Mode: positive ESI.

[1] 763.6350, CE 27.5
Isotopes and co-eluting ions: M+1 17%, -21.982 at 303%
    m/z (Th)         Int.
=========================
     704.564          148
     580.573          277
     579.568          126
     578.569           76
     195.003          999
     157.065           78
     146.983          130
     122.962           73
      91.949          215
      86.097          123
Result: Losses from the precursor: C3H9N to 704.564. Formula: undetermined. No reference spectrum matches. Eluted at 531 s.

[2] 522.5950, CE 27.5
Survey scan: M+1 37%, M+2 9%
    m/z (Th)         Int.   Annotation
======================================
     522.599          999 C36H76N+ precursor
     187.832            5
      93.879            5
      91.952           18
      58.066           48     C3H8N+
      58.063            9
Result: Best ion formula, uncertain: C36H76N+. Confidence 0.54. Eluted at 521 s.
Possible structures for C36H75N [M+H]+ (probability): 0.30 N,N-Didodecyl-1-dodecanamine, CCCCCCCCCCCCN(CCCCCCCCCCCC)CCCCCCCCCCCC; 0.70 not listed

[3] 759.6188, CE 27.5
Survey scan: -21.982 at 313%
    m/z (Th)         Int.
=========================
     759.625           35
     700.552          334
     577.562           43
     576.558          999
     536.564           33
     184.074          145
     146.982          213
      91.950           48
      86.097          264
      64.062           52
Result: Losses from the precursor: C3H9N to 700.552. Formula: undetermined. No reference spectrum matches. Eluted at 524 s.

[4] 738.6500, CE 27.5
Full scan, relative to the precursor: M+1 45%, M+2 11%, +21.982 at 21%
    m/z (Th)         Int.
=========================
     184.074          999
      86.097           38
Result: Formula candidates: C45H89NO4P+ (score 0.31, explains 100%). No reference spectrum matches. Eluted at 557 s.

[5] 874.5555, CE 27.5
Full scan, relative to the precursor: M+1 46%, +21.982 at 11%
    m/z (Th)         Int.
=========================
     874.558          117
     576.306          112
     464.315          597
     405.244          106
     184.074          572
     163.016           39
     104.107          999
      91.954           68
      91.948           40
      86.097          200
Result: Formula: undetermined. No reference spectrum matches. Eluted at 430 s.

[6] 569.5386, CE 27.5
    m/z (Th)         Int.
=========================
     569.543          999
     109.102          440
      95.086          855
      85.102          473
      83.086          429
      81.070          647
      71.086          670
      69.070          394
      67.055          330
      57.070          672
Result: Formula: undetermined. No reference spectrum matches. Eluted at 538 s.

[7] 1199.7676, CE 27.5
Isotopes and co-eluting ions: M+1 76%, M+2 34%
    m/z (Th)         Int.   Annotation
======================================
    1199.778          999 C73H108NaO12+ precursor
    1184.756            8
     921.589           57
     899.598           11
     219.175           34 C15H23O+ (piece *Cc1cc(C(C)(C)C)c(O)c(C(C)(C)C)c1)
      91.951            9
Result: [M+Na]+ of C73H108O12, probably Antioxidant 1010, CC(C)(C)c1cc(CCC(=O)OCC(COC(=O)CCc2cc(C(C)(C)C)c(O)c(C(C)(C)C)c2)(COC(=O)CCc2cc(C(C)(C)C)c(O)c(C(C)(C)C)c2)COC(=O)CCc2cc(C(C)(C)C)c(O)c(C(C)(C)C)c2)cc(C(C)(C)C)c1O. Confidence 0.82. Eluted at 502 s.

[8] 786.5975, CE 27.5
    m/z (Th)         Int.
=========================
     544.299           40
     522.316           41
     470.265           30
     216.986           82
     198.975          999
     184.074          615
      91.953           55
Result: Best ion formula, uncertain: C44H85NO8P+. The spectrum may be mixed. Eluted at 546 s.

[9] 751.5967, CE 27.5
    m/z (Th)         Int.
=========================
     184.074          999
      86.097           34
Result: Formula: undetermined. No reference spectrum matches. Eluted at 577 s.

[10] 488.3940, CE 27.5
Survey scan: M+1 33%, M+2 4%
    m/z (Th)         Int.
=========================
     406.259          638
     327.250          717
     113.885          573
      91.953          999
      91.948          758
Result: Best ion formula, uncertain: C27H54NO6+. Much of the strong signal is not assigned to this ion. Eluted at 353 s.

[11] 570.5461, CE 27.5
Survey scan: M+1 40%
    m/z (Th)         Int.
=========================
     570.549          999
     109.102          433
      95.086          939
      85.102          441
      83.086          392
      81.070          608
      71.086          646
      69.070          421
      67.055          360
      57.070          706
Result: Formula candidates: C35H72NO4+ (score 0.87, explains 100%). Under C35H72NO4+: fragment formulas: 109.102 C8H13+, 95.086 C7H11+, 85.102 C6H13+, 83.086 C6H11+, 81.070 C6H9+, 71.086 C5H11+, 69.070 C5H9+, 67.055 C5H7+, 57.070 C4H9+. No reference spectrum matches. Eluted at 547 s.

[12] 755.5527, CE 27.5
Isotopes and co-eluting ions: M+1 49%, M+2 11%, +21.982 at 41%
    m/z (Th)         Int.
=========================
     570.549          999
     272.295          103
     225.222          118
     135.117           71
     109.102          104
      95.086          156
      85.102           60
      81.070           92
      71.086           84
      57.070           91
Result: Formula: undetermined. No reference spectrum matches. Eluted at 524 s.

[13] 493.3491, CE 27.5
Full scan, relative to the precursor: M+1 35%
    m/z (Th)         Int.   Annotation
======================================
     493.351          621 C27H50NaO6+ precursor
     349.237          680 C19H34NaO4+
     327.254          999
     163.118           93
     127.112          560    C8H15O+
      93.037           97
      92.999          100
      92.983           92      CHO5+
      91.952          193
      57.071          291      C4H9+
Result: Best ion formula, uncertain: C27H50NaO6+. Eluted at 351 s.

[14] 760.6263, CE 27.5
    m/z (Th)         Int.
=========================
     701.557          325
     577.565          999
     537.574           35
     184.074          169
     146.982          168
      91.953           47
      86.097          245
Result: Losses from the precursor: C3H9N to 701.557. Formula: undetermined. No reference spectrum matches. The spectrum may be mixed. Eluted at 543 s.

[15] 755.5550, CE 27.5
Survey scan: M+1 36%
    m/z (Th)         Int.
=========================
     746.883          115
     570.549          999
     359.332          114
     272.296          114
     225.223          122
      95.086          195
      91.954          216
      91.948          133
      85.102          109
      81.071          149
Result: Formula: undetermined. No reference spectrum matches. Eluted at 548 s.

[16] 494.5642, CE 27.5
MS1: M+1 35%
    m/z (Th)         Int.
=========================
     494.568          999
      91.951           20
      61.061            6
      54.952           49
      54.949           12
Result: Reads as inorganic or metal-containing ion. A better scan would help confirm this. Confidence 0.78. Eluted at 428 s.

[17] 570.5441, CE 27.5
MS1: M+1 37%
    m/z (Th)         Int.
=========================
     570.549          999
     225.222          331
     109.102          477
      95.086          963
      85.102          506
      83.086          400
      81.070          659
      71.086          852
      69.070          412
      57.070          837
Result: Formula candidates: C35H72NO4+ (score 0.85, explains 96%). Under C35H72NO4+: assigned ions: 225.222 C15H29O+, 109.102 C8H13+, 95.086 C7H11+, 85.102 C6H13+, 83.086 C6H11+, 81.070 C6H9+, 71.086 C5H11+, 69.070 C5H9+, 57.070 C4H9+. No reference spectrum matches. Eluted at 502 s.

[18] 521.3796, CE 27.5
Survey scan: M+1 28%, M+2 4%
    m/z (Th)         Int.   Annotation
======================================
     521.380          735 C29H54NaO6+ precursor
     377.268          459 C21H38NaO4+
     355.284          640
     349.237          204 C19H34NaO4+
     327.253          400
     127.112          343    C8H15O+
      91.952          999
      57.070          121      C4H9+
      55.984          103
Result: Composition C29H54NaO6+; not identified further. Confidence 1.00. Eluted at 423 s.

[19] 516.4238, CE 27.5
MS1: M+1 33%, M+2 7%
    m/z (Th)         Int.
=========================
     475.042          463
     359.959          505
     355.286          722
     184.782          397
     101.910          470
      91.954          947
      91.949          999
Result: Composition C29H58NO6+; not identified further. Another ion of the same compound would help confirm this. Much of the strong signal is not assigned to this ion. Eluted at 423 s.

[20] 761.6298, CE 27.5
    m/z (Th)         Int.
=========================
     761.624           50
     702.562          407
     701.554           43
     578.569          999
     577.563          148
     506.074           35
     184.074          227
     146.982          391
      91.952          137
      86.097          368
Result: Losses from the precursor: C3H9N to 702.562. Formula: undetermined. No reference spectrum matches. The spectrum may be mixed. Eluted at 543 s.

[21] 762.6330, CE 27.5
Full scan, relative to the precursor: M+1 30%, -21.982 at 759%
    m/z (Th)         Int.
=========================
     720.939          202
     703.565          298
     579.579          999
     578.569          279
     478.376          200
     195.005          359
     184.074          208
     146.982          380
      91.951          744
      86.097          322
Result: Losses from the precursor: C3H9N to 703.565. Formula: undetermined. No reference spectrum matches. Eluted at 543 s.

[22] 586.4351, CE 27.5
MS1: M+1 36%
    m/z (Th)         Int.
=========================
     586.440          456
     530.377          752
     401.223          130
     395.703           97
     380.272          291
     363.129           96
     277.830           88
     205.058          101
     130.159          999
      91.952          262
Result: Losses from the precursor: C4H8 to 530.377. Formula: undetermined. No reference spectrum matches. Eluted at 505 s.

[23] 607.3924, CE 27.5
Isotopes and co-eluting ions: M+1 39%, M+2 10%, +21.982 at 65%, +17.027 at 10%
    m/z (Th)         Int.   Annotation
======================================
     551.330          185 C34H48O4P+ (C4H8 lost)
     526.857           32
     495.268          999 C30H40O4P+
     439.204          410 C26H32O4P+
     383.141          116 C22H24O4P+
     197.188           35
      91.951           99
      57.071           31
      55.029           56
Result: C38H56O4P+; most likely C38H55O4P as [M+H]+. No structure assigned. Confidence 0.88. Eluted at 494 s.
Possible structures for C38H55O4P [M+H]+ (probability): 0.16 CC(C)(C)c1ccc(OP(=O)(Oc2ccc(C(C)(C)C)cc2C(C)(C)C)Oc2ccc(C(C)(C)C)cc2C(C)(C)C)cc1 (in silico); 0.04 (2-tert-butylphenyl) bis(2,4-ditert-butylphenyl) phosphate, CC(C)(C)c1ccc(OP(=O)(Oc2ccccc2C(C)(C)C)Oc2ccc(C(C)(C)C)cc2C(C)(C)C)c(C(C)(C)C)c1; 0.80 not listed

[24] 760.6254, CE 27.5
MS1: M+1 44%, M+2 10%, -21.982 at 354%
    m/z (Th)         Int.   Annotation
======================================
     701.558          348
     577.565          999
     146.982          217
      86.097          253    C5H12N+
Result: Likely the lipid PC O-35:1 (C43H86NO7P, [M+H]+). A better scan would help confirm this. Confidence 0.78. Eluted at 521 s.

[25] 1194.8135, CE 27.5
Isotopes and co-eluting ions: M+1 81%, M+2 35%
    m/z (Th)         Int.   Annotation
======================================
     899.604          124  C56H83O9+
     843.544          138  C52H75O9+
     787.479          167  C48H67O9+
     731.418          519  C44H59O9+
     729.292          151 C41H45O12+
     675.356          488  C40H51O9+
     619.292          511
     563.230          999
     415.176           92  C23H27O7+
     219.175          483   C15H23O+
Result: Best ion formula, uncertain: C73H112NO12+. Confidence 0.35. Eluted at 502 s.

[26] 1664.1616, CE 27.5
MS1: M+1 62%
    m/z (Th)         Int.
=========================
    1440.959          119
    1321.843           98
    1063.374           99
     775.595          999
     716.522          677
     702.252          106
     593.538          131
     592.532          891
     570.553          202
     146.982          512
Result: Best ion formula, uncertain: C96H165N2O16P2+. Another ion of the same compound would help confirm this. Much of the strong signal is not assigned to this ion. Eluted at 583 s.

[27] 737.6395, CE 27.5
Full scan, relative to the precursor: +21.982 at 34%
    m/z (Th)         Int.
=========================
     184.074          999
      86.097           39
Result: Tentatively the lipid SM 35:0;O2 (C40H83N2O6P, [M+NH4]+). The selected precursor is its M+1 isotope peak. Confidence 0.61. Eluted at 517 s.

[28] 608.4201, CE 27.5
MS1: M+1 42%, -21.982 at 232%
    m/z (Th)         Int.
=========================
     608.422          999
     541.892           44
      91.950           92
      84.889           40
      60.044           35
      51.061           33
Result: Best ion formula, uncertain: C36H60NNaO3P+. Another ion of the same compound would help confirm this. Eluted at 483 s.

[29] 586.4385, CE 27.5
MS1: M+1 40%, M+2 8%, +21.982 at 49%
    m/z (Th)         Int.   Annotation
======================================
     586.440           55 C36H61NO3P+ precursor
     530.378          312 C32H53NO3P+ (C4H8 lost)
     474.315          999 C28H45NO3P+
     418.252          204 C24H37NO3P+
     362.188           41 C20H29NO3P+
Result: C36H61NO3P+; most likely C36H60NO3P as [M+H]+. No structure assigned. A better scan would help confirm this. Confidence 0.77. Eluted at 480 s.
Possible structures for C36H60NO3P [M+H]+ (probability): 0.09 CCCCN(CCCC)P(=O)(Oc1ccc(C(C)(C)C)cc1C(C)(C)C)Oc1ccc(C(C)(C)C)cc1C(C)(C)C (in silico); 0.03 CC(C)(C)c1cc(C(C)(C)C)c(OP(N)(=O)Oc2c(C(C)(C)C)cc(C(C)(C)C)cc2C(C)(C)C)c(C(C)(C)C)c1 (in silico); 0.88 not listed

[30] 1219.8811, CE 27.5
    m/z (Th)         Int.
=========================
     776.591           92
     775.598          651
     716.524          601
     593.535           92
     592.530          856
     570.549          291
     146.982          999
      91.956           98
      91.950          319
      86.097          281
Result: Reads as multiply charged ion. Another ion of the same compound would help confirm this. Confidence 0.90. The spectrum may be mixed. Eluted at 583 s.

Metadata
MS platform: Thermo Q Exactive Orbitrap
This injection: run type: blank
Project: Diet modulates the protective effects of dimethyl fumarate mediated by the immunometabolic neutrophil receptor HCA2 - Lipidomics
